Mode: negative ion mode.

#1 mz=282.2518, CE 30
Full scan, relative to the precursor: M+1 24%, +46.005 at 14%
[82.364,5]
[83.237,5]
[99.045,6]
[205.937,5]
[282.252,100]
Best ion formula, uncertain: C18H33O2-. The selected precursor is its M+1 isotope peak. tR 6.6 min.

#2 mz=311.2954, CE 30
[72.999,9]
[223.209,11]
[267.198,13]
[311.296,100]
Best ion formula, uncertain: C20H39O2-. A better scan would help confirm this. The spectrum may be mixed. tR 6.6 min.

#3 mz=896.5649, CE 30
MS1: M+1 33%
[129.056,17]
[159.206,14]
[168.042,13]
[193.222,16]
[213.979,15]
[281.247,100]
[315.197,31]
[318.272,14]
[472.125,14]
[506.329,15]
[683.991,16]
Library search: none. Formula: undetermined. tR 6.6 min.

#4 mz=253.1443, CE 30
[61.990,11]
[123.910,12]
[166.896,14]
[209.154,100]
Best ion formula, uncertain: C14H21O4-. Confidence 0.89. The spectrum may be mixed. tR 6.6 min.
Peak formulas, by exact mass: 209.154: C13H21O2- loss of CO2

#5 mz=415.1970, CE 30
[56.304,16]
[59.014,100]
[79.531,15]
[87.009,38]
Ion formula C20H31O9-; adduct and structure open. Confidence 0.96. The spectrum may be mixed. tR 6.6 min.
Peak formulas, by exact mass: 87.009: C3H3O3-; 59.014: C2H3O2-

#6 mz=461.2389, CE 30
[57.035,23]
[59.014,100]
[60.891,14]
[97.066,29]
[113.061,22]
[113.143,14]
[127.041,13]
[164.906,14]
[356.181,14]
Best ion formula, uncertain: C22H37O10-. Confidence 0.57. The spectrum may be mixed. tR 6.6 min.
Peak formulas, by exact mass: 127.041: C6H7O3-; 113.061: C6H9O2-; 97.066: C6H9O-; 59.014: C2H3O2-; 57.035: C3H5O-

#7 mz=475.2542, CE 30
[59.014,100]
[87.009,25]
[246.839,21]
Ion formula C23H39O10-; adduct and structure open. A better scan would help confirm this. Confidence 0.94. The spectrum may be mixed. tR 6.6 min.
Peak formulas, by exact mass: 87.009: C3H3O3-; 59.014: C2H3O2-

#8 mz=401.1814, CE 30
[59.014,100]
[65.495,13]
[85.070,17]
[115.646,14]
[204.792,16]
Best ion formula, uncertain: C19H29O9-. Confidence 0.52. The spectrum may be mixed. tR 6.6 min.
Peak formulas, by exact mass: 59.014: C2H3O2-

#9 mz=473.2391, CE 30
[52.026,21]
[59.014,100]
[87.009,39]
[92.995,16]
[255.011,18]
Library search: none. Formula: undetermined. The spectrum may be mixed. tR 6.6 min.

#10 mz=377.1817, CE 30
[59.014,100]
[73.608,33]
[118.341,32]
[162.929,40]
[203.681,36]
Best ion formula, uncertain: C17H29O9-. A better scan would help confirm this. Some main peaks are unassigned, so the spectrum may be mixed. The spectrum may be mixed. tR 6.7 min.

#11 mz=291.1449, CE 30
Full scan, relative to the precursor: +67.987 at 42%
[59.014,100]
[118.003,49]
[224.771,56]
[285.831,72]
Ion formula C13H23O7-; adduct and structure open. Another ion of the same compound would help confirm this. Some main peaks are unassigned, so the spectrum may be mixed. tR 6.7 min.

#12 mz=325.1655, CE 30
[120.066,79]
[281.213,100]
Best ion formula, uncertain: C17H25O6-. Another ion of the same compound would help confirm this. The spectrum may be mixed. tR 6.7 min.

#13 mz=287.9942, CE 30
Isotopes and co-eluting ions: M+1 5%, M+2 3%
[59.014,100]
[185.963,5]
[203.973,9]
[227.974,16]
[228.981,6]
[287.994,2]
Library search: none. Ranked ion formulas (unconfirmed): C8H8N3O5P2- (81% of fragment height); C6H11NO8PS- (81% of fragment height). Top candidate: [M-H]- of C8H9N3O5P2. Under C8H8N3O5P2-: fragments: 227.974 C6H4N3O3P2-, 203.973 C4H4N3O3P2-, 59.014 C2H3O2-. Neutral losses: C2H4O2 to 227.974. tR 6.7 min.

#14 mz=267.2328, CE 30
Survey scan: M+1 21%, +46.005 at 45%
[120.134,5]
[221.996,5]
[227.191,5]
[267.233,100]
Ion formula C17H31O2-; adduct and structure open. A better scan would help confirm this. tR 6.7 min.

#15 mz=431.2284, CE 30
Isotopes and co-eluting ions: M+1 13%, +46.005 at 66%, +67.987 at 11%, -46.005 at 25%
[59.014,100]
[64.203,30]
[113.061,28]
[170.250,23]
Best ion formula, uncertain: C21H35O9-. A better scan would help confirm this. Confidence 0.89. tR 6.7 min.
Peak formulas, by exact mass: 113.061: C6H9O2-; 59.014: C2H3O2-

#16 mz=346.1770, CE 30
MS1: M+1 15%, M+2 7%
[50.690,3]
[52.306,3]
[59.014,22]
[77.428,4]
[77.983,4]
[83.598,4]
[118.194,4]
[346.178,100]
Ion formula C18H24N3O4-; adduct and structure open. A better scan would help confirm this. Confidence 0.90. tR 6.7 min.
Peak formulas, by exact mass: 346.178: precursor; 59.014: C2H3O2-

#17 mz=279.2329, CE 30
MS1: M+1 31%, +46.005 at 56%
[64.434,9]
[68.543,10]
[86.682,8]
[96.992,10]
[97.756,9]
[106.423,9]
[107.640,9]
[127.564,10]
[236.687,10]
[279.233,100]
Ion formula C18H31O2-; adduct and structure open. Possibly formed in the source. tR 6.7 min.

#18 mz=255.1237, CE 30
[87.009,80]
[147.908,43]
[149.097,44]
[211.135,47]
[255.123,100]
Best ion formula, uncertain: C13H19O5-. Confidence 0.86. The spectrum may be mixed. tR 6.7 min.
Peak formulas, by exact mass: 255.123: precursor; 211.135: C12H19O3- loss of CO2; 149.097: C10H13O-; 87.009: C3H3O3-

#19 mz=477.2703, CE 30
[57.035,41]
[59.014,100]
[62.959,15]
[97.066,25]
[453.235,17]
Best ion formula, uncertain: C23H41O10-. A better scan would help confirm this. Confidence 0.75. The spectrum may be mixed. tR 6.7 min.
Peak formulas, by exact mass: 97.066: C6H9O-; 59.014: C2H3O2-; 57.035: C3H5O-

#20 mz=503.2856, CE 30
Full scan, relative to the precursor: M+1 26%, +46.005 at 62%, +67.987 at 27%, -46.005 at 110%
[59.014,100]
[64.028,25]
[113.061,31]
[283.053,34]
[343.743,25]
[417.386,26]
Best ion formula, uncertain: C25H43O10-. Another ion of the same compound would help confirm this. Confidence 0.64. tR 6.7 min.
Peak formulas, by exact mass: 113.061: C6H9O2-; 59.014: C2H3O2-

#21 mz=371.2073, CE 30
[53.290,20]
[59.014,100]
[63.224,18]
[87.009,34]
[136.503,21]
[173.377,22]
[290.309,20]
Best ion formula, uncertain: C19H31O7-. Confidence 0.76. The spectrum may be mixed. tR 6.7 min.
Peak formulas, by exact mass: 87.009: C3H3O3-; 59.014: C2H3O2-

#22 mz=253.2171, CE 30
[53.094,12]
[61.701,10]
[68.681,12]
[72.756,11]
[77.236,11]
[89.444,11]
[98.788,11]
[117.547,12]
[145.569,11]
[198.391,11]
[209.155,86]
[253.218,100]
Ion formula C16H29O2-; adduct and structure open. A better scan would help confirm this. The spectrum may be mixed. tR 6.7 min.

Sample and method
Species: Caenorhabditis elegans
MS platform: Thermo Orbitrap ID-X Tribrid
Time: day 1 adult
Material: whole worms (day 1 adults)
Medium: NGM plates with OP50, 51 mM NaCl
Genotype: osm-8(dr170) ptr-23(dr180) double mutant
Method: negative mode lipidomics, C18
Run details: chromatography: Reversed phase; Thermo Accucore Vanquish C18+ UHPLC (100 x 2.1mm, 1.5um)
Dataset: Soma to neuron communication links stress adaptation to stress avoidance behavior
